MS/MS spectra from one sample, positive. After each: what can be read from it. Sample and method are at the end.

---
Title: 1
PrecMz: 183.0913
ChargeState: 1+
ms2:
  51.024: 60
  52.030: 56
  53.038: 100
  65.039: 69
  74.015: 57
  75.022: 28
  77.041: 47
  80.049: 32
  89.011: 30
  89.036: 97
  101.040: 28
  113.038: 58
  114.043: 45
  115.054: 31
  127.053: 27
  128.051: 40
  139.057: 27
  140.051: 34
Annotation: C12H11N2+; most likely C12H10N2 as [M+H]+. No structure assigned. A better scan would help confirm this. (p = 0.92). RT = 1.8 min.
Chance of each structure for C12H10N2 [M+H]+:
  5,10-dihydrophenazine, c1ccc2c(c1)Nc1ccccc1N2, p=7%
  9H-carbazol-3-amine, Nc1ccc2[nH]c3ccccc3c2c1, p=5%
  other, p=88%
Peak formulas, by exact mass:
  m/z 140.051 C10H6N+ loss of C2H5N
  m/z 128.051 C9H6N+ loss of C3H5N
  m/z 127.053 C10H7+ loss of C2H4N2
  m/z 115.054 C9H7+ loss of C3H4N2
  m/z 113.038 C9H5+ loss of C3H6N2
  m/z 101.040 C8H5+ loss of C4H6N2
  m/z 80.049 C5H6N+ loss of C7H5N
  m/z 65.039 C5H5+ loss of C7H6N2
  m/z 53.038 C4H5+ loss of C8H6N2
  m/z 51.024 C4H3+ loss of C8H8N2

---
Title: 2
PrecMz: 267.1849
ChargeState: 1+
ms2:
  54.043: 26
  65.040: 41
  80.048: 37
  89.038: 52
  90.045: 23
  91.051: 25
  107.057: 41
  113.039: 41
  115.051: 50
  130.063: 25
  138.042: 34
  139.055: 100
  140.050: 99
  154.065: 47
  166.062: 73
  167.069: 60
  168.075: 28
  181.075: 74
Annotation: Probably not a sample metabolite as such: calcium adduct ion, CaC14H29NO+. (p = 0.55). RT = 1.8 min

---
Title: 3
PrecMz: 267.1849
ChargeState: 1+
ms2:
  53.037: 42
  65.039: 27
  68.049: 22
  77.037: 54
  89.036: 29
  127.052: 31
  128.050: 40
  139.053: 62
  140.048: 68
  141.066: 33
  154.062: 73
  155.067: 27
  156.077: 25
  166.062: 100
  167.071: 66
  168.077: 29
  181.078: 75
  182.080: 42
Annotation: Composition C18H23N2+; not identified further. A better scan would help confirm this. Much of the strong signal is not assigned to this ion. RT = 1.8 min

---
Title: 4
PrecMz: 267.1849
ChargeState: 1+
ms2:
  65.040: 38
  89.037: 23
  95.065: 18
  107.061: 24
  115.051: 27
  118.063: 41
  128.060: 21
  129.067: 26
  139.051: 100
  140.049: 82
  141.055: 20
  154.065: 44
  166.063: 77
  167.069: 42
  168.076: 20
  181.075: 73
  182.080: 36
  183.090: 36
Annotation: Probably not a sample metabolite as such: calcium adduct ion, CaC14H29NO+. (p = 0.55). RT = 1.8 min

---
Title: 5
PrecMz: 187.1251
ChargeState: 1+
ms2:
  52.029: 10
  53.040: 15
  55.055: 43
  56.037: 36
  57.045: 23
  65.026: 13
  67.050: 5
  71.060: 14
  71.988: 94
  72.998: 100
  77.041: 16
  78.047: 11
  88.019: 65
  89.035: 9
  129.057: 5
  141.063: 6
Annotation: C9H19N2S+; most likely C9H18N2S as [M+H]+. No structure assigned. (p = 0.86). RT = 1.8 min.
Peak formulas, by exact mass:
  m/z 77.041 C3H9S+ loss of C6H10N2
  m/z 71.060 C3H7N2+ loss of C6H12S
  m/z 57.045 C2H5N2+ loss of C7H14S
  m/z 55.055 C4H7+ loss of C5H12N2S
  m/z 53.040 C4H5+ loss of C5H14N2S

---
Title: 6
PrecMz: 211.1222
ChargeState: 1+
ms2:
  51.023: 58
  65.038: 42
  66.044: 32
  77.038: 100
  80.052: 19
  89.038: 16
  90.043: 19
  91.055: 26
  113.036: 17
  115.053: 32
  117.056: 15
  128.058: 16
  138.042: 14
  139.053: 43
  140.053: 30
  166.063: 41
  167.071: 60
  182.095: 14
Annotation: C14H15N2+; most likely C14H14N2 as [M+H]+. No structure assigned. (p = 0.87). RT = 1.9 min.
Chance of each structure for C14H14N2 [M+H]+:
  N,N-diphenylaziridin-1-amine, c1ccc(N(c2ccccc2)N2CC2)cc1, p=7%
  2-ethenyl-1,1-diphenylhydrazine, C=CNN(c1ccccc1)c1ccccc1, p=5%
  other, p=88%
Peak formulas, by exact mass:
  m/z 182.095 C13H12N+ loss of CH3N
  m/z 166.063 C12H8N+ loss of C2H7N
  m/z 139.053 C11H7+ loss of C3H8N2
  m/z 115.053 C9H7+ loss of C5H8N2
  m/z 91.055 C7H7+ loss of C7H8N2
  m/z 89.038 C7H5+ loss of C7H10N2
  m/z 77.038 C6H5+ loss of C8H10N2
  m/z 65.038 C5H5+ loss of C9H10N2
  m/z 51.023 C4H3+ loss of C10H12N2

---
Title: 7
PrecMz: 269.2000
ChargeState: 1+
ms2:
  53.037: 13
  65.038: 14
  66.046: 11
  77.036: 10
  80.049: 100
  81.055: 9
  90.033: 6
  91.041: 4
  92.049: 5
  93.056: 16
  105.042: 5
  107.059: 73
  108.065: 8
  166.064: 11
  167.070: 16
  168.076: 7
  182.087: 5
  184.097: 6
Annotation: Likely 6PPD, CC(C)CC(C)Nc1ccc(Nc2ccccc2)cc1 (C18H24N2, [M+H]+). Class: Organonitrogen compounds. (p = 0.89). RT = 1.9 min.
Chance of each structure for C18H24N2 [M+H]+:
  6PPD, CC(C)CC(C)Nc1ccc(Nc2ccccc2)cc1, p=89%
  4-N-hexan-2-yl-1-N-phenylbenzene-1,4-diamine, CCCCC(C)Nc1ccc(Nc2ccccc2)cc1, p=4%
  other, p=7%
Peak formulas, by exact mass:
  m/z 107.059 C6H7N2+ loss of C12H18
  m/z 92.049 C6H6N+ loss of C12H19N
  m/z 90.033 C6H4N+ loss of C12H21N
  m/z 80.049 C5H6N+ loss of C13H19N
  m/z 65.038 C5H5+
  m/z 53.037 C4H5+

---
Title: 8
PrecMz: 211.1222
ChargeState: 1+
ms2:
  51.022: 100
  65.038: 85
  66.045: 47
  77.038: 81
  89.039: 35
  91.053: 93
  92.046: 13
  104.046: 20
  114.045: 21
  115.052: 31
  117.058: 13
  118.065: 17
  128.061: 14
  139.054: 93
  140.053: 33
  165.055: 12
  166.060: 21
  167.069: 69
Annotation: C14H15N2+; most likely C14H14N2 as [M+H]+. No structure assigned. (p = 0.88). RT = 1.9 min.
Chance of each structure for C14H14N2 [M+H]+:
  N,N-diphenylaziridin-1-amine, c1ccc(N(c2ccccc2)N2CC2)cc1, p=7%
  2-ethenyl-1,1-diphenylhydrazine, C=CNN(c1ccccc1)c1ccccc1, p=5%
  other, p=88%
Peak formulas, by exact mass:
  m/z 139.054 C11H7+ loss of C3H8N2
  m/z 118.065 C8H8N+ loss of C6H7N
  m/z 91.053 C7H7+ loss of C7H8N2
  m/z 89.039 C7H5+ loss of C7H10N2
  m/z 77.038 C6H5+ loss of C8H10N2
  m/z 65.038 C5H5+ loss of C9H10N2
  m/z 51.022 C4H3+ loss of C10H12N2

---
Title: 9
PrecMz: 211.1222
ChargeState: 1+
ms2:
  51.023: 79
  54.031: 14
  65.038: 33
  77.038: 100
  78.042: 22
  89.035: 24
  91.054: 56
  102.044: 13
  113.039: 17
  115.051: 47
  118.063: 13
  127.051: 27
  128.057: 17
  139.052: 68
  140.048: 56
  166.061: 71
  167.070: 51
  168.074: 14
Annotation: Composition C14H15N2+; not identified further. A better scan would help confirm this. Much of the strong signal is not assigned to this ion. RT = 1.9 min

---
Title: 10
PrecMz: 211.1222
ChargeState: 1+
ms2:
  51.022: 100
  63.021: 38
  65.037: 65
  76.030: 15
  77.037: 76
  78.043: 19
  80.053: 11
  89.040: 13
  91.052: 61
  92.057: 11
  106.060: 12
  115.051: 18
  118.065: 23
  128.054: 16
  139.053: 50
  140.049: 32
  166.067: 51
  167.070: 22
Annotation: C14H15N2+; most likely C14H14N2 as [M+H]+. No structure assigned. (p = 0.88). RT = 1.9 min.
Chance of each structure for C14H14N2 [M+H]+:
  N,N-diphenylaziridin-1-amine, c1ccc(N(c2ccccc2)N2CC2)cc1, p=7%
  2-ethenyl-1,1-diphenylhydrazine, C=CNN(c1ccccc1)c1ccccc1, p=5%
  other, p=88%
Peak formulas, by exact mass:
  m/z 140.049 C10H6N+ loss of C4H9N
  m/z 139.053 C11H7+ loss of C3H8N2
  m/z 118.065 C8H8N+ loss of C6H7N
  m/z 89.040 C7H5+ loss of C7H10N2
  m/z 77.037 C6H5+ loss of C8H10N2
  m/z 65.037 C5H5+ loss of C9H10N2
  m/z 63.021 C5H3+ loss of C9H12N2
  m/z 51.022 C4H3+ loss of C10H12N2

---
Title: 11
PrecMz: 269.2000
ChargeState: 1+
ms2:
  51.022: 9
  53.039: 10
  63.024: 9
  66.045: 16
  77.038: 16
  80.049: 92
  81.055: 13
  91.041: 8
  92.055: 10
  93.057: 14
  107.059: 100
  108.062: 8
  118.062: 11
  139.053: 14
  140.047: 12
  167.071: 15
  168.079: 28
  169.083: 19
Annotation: Likely 6PPD, CC(C)CC(C)Nc1ccc(Nc2ccccc2)cc1 (C18H24N2, [M+H]+). Class: Organonitrogen compounds. (p = 0.87). RT = 1.9 min.
Chance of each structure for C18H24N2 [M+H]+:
  6PPD, CC(C)CC(C)Nc1ccc(Nc2ccccc2)cc1, p=87%
  4-N-hexan-2-yl-1-N-phenylbenzene-1,4-diamine, CCCCC(C)Nc1ccc(Nc2ccccc2)cc1, p=4%
  other, p=9%
Peak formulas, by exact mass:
  m/z 168.079 C12H10N+ loss of C6H15N
  m/z 139.053 C11H7+ loss of C7H18N2
  m/z 107.059 C6H7N2+ loss of C12H18
  m/z 80.049 C5H6N+ loss of C13H19N
  m/z 77.038 C6H5+ phenyl
  m/z 63.024 C5H3+
  m/z 53.039 C4H5+
  m/z 51.022 C4H3+

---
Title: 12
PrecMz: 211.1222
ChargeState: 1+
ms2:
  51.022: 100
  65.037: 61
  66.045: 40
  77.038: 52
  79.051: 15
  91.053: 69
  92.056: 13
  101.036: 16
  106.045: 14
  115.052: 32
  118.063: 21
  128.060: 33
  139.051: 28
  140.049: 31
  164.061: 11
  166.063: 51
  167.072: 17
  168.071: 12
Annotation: C14H15N2+; most likely C14H14N2 as [M+H]+. No structure assigned. (p = 0.88). RT = 1.9 min.
Chance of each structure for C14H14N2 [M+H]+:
  N,N-diphenylaziridin-1-amine, c1ccc(N(c2ccccc2)N2CC2)cc1, p=7%
  2-ethenyl-1,1-diphenylhydrazine, C=CNN(c1ccccc1)c1ccccc1, p=5%
  other, p=88%
Peak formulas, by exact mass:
  m/z 166.063 C12H8N+ loss of C2H7N
  m/z 140.049 C10H6N+ loss of C4H9N
  m/z 91.053 C7H7+ loss of C7H8N2
  m/z 77.038 C6H5+ loss of C8H10N2
  m/z 65.037 C5H5+ loss of C9H10N2
  m/z 51.022 C4H3+ loss of C10H12N2

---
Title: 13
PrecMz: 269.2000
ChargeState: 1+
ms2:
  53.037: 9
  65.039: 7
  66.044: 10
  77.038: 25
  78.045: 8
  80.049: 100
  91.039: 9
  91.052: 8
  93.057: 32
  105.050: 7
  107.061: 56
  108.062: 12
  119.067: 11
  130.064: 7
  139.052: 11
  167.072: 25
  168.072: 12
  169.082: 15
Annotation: Likely 6PPD, CC(C)CC(C)Nc1ccc(Nc2ccccc2)cc1 (C18H24N2, [M+H]+). Class: Organonitrogen compounds. (p = 0.86). RT = 1.9 min.
Chance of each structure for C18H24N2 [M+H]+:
  6PPD, CC(C)CC(C)Nc1ccc(Nc2ccccc2)cc1, p=86%
  4-N-hexan-2-yl-1-N-phenylbenzene-1,4-diamine, CCCCC(C)Nc1ccc(Nc2ccccc2)cc1, p=4%
  other, p=10%
Peak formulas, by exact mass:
  m/z 130.064 C9H8N+ loss of C9H17N
  m/z 107.061 C6H7N2+ loss of C12H18
  m/z 91.052 C7H7+ loss of C11H18N2
  m/z 80.049 C5H6N+ loss of C13H19N
  m/z 77.038 C6H5+ phenyl
  m/z 65.039 C5H5+
  m/z 53.037 C4H5+

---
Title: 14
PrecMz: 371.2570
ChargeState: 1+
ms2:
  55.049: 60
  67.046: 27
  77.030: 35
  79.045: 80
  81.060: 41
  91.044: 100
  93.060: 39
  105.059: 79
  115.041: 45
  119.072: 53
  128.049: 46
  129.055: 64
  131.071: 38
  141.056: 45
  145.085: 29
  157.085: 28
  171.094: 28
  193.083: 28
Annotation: Tentative composition C24H35O3+. A better scan would help confirm this. Much of the strong signal is not assigned to this ion. RT = 1.9 min

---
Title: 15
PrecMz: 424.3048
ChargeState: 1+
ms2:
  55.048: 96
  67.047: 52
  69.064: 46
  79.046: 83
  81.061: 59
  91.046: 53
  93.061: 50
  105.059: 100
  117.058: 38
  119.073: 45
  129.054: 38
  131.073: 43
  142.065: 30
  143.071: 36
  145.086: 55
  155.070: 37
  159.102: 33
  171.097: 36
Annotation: Composition C24H42NO5+; not identified further. A better scan would help confirm this. Much of the strong signal is not assigned to this ion. RT = 1.9 min

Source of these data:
Organism or sample type: Antarctic bacteria
Acquired on: Agilent QTOF
Dataset: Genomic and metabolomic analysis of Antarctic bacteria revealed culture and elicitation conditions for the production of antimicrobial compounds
